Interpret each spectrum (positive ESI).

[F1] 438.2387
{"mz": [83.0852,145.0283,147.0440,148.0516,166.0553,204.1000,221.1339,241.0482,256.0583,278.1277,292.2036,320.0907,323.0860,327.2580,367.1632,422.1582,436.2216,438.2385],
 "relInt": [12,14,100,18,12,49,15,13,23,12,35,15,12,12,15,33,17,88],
 "assignment": ["C6H11+","C9H5O2+","C9H7O2+","C9H8O2+•","","C12H14NO2+","","C14H9O4+","C14H10NO4+","C17H16N3O+","C21H26N+","","","","C21H23N2O4+ (C4H9N lost)","","","precursor"]}
ID: [M+H]+ of C25H31N3O4; probably Dicoumaroyl Spermidine, O=C(C=Cc1ccc(O)cc1)NCCCCNCCCNC(=O)C=Cc1ccc(O)cc1 or a near isomer. Retention time: 2.8 min.
Chance of each structure for C25H31N3O4 [M+H]+: Dicoumaroyl Spermidine, O=C(C=Cc1ccc(O)cc1)NCCCCNCCCNC(=O)C=Cc1ccc(O)cc1 0.49; none of these 0.51

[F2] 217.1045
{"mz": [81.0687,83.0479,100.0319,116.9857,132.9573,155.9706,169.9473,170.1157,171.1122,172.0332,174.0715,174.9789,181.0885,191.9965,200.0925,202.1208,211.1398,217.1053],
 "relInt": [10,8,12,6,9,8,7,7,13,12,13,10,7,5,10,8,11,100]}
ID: Best ion formula, uncertain: C9H14N4NaO+. This scan alone may not settle the call. Retention time: 2.7 min.

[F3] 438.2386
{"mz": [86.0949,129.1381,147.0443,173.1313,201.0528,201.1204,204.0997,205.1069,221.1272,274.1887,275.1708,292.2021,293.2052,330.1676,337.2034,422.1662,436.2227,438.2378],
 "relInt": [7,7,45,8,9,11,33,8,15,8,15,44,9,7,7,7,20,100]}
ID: Tentatively Dicoumaroyl Spermidine, O=C(C=Cc1ccc(O)cc1)NCCCCNCCCNC(=O)C=Cc1ccc(O)cc1 (C25H31N3O4, [M+H]+). Retention time: 2.8 min.

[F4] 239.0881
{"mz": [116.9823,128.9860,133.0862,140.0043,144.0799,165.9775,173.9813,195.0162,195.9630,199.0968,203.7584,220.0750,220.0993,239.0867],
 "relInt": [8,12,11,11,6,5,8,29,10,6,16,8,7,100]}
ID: Ion formula C10H16NaO5+; adduct and structure open. Another ion of the same compound would help confirm this. Retention time: 2.8 min.

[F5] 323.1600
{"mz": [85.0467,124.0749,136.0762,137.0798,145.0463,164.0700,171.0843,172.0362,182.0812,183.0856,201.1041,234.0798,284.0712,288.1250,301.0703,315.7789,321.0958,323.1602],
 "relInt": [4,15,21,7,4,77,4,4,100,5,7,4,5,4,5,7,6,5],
 "assignment": ["","C7H10NO+","","","","C9H10NO2+","","","C9H12NO3+","","","","","","","","","precursor"]}
ID: Best ion formula, uncertain: C16H23N2O5+. This scan alone may not settle the call. Retention time: 2.7 min.

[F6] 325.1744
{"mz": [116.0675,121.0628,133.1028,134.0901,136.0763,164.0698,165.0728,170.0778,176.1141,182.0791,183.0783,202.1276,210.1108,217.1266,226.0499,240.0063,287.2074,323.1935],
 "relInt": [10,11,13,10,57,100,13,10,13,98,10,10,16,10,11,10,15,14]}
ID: Best ion formula, uncertain: C16H25N2O5+. This scan alone may not settle the call. Retention time: 3.0 min.

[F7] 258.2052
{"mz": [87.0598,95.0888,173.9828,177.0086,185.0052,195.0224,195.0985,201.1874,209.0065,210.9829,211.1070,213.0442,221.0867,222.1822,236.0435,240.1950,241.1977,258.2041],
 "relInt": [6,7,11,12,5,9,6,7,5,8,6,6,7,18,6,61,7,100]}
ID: Likely formula C14H27NO3 ([M+H]+, ion C14H28NO3+). Retention time: 2.5 min.

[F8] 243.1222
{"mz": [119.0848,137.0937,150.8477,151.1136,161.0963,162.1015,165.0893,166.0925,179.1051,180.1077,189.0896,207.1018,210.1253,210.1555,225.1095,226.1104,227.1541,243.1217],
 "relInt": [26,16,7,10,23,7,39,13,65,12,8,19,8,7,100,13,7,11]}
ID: Ion formula C12H19O5+; adduct and structure open. Another ion of the same compound would help confirm this. Retention time: 2.7 min.

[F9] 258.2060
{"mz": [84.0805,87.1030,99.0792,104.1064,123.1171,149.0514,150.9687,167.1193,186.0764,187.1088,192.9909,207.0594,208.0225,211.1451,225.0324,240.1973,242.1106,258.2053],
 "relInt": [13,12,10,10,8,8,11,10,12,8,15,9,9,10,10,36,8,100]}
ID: Best ion formula, uncertain: C14H28NO3+. Retention time: 2.4 min.

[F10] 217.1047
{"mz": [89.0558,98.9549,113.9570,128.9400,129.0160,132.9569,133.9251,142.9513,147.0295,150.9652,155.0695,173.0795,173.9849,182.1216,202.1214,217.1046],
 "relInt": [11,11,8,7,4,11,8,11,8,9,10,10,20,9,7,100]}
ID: Best ion formula, uncertain: C9H14N4NaO+. This scan alone may not settle the call. Retention time: 2.7 min.

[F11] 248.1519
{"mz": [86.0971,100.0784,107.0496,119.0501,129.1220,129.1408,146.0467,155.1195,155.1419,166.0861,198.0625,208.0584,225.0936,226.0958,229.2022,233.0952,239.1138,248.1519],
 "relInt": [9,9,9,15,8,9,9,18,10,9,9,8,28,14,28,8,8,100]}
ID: Unknown. Retention time: 2.4 min.

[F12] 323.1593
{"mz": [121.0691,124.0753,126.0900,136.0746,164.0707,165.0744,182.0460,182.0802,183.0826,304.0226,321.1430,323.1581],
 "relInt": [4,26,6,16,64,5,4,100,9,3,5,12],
 "assignment": ["","C7H10NO+","C7H12NO+","C8H10NO+","C9H10NO2+","","","C9H12NO3+","","","","precursor"]}
ID: Best ion formula, uncertain: C16H23N2O5+. Retention time: 2.7 min.

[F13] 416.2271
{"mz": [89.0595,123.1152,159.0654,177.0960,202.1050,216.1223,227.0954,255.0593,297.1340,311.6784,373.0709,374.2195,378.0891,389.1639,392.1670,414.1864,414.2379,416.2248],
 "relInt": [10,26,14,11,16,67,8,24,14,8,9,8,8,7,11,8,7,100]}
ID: Low-mass fragments fit 89.0595 C4H9O2+. Retention time: 2.5 min.

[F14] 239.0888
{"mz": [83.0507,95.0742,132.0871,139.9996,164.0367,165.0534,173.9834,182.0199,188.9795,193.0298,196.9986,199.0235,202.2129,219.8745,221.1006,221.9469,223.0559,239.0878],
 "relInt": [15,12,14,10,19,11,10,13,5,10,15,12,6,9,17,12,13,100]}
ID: Best ion formula, uncertain: C10H16NaO5+. Another ion of the same compound would help confirm this. Retention time: 2.7 min.

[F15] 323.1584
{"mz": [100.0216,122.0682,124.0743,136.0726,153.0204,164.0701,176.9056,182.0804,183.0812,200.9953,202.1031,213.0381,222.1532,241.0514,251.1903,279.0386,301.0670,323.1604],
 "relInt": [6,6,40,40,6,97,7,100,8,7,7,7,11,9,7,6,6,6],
 "assignment": ["","","C7H10NO+","","","C9H10NO2+","","C9H12NO3+","","","","","","","","","","precursor"]}
ID: Best ion formula, uncertain: C16H23N2O5+. Retention time: 2.7 min.

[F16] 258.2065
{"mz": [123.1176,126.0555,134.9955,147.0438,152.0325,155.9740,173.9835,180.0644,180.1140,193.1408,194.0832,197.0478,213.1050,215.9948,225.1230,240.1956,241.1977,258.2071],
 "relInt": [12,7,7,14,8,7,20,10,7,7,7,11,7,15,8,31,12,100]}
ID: Neutral losses: H2O to 240.1956. Retention time: 2.5 min.

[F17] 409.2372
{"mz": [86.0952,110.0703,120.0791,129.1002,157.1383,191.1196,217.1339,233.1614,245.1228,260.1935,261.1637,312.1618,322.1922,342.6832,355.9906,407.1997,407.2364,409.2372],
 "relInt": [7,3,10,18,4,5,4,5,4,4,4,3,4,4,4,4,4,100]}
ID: Low-mass fragments fit 110.0703 C5H8N3+. Commonly read as 110.0703 (histidine immonium), though other structures fit. Retention time: 3.0 min.

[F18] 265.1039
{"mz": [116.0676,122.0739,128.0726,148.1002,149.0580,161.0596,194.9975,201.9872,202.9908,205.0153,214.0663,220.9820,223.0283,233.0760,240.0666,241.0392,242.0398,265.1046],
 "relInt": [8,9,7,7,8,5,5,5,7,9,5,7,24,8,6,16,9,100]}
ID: Ion formula C12H18NaO5+; adduct and structure open. Another ion of the same compound would help confirm this. Retention time: 2.6 min.

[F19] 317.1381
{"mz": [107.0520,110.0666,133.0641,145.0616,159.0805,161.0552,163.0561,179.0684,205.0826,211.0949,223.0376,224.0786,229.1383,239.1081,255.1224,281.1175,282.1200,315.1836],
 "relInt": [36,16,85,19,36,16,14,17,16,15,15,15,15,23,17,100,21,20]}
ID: Likely formula C18H20O5 ([M+H]+, ion C18H21O5+). Retention time: 3.2 min.

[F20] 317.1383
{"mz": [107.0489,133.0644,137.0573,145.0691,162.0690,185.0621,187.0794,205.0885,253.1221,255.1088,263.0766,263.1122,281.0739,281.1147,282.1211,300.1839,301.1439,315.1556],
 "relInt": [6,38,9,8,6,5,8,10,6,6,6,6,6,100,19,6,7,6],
 "assignment": ["C7H7O+","C9H9O+","","","","","","","C17H17O2+ (CH2O2 + H2O lost)","","","","","C18H17O3+ (2 H2O lost)","","","",""]}
ID: Likely formula C18H20O5 ([M+H]+, ion C18H21O5+). Retention time: 3.2 min.

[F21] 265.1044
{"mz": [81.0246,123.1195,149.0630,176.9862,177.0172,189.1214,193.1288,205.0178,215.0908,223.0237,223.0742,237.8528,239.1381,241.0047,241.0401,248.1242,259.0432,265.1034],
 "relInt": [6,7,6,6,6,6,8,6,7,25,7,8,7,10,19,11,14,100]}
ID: Best ion formula, uncertain: C12H18NaO5+. Another ion of the same compound would help confirm this. Retention time: 2.6 min.

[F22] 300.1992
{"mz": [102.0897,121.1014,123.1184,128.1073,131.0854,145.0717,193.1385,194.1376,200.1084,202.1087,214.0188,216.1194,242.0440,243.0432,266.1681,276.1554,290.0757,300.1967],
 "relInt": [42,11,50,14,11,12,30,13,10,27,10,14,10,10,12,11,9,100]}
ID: Low-mass fragments fit 121.1014 C9H13+. Retention time: 2.5 min.

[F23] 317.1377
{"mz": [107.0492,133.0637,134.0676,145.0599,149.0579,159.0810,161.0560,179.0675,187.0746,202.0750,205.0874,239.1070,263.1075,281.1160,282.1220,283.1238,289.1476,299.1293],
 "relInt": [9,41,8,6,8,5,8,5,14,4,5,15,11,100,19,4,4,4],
 "assignment": ["C7H7O+","C9H9O+","","","","","","","C12H11O2+","","","","","C18H17O3+ (2 H2O lost)","","","",""]}
ID: Likely formula C18H20O5 ([M+H]+, ion C18H21O5+). This scan alone may not settle the call. Retention time: 3.2 min.

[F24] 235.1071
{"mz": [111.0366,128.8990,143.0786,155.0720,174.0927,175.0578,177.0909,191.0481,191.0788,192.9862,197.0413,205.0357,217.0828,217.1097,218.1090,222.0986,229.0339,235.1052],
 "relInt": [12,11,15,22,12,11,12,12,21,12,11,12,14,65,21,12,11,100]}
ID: Best ion formula, uncertain: C12H15N2O3+. Some main peaks are unassigned, so the spectrum may be mixed. Retention time: 2.8 min.

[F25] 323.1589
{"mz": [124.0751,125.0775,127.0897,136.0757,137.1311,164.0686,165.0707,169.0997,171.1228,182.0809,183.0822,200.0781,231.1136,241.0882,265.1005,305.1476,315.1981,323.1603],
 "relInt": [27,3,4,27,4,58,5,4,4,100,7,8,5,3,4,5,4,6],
 "assignment": ["C7H10NO+","","","C8H10NO+","","","","","","C9H12NO3+","","","","","","C16H21N2O4+ (H2O lost)","","precursor"]}
ID: Likely formula C16H22N2O5 ([M+H]+, ion C16H23N2O5+). This scan alone may not settle the call. Retention time: 2.7 min.

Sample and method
Acquired on: maXis
Preparation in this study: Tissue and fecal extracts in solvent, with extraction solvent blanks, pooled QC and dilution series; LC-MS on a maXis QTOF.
Run details: run type: pooled QC
Project: CalTech murine model autism study
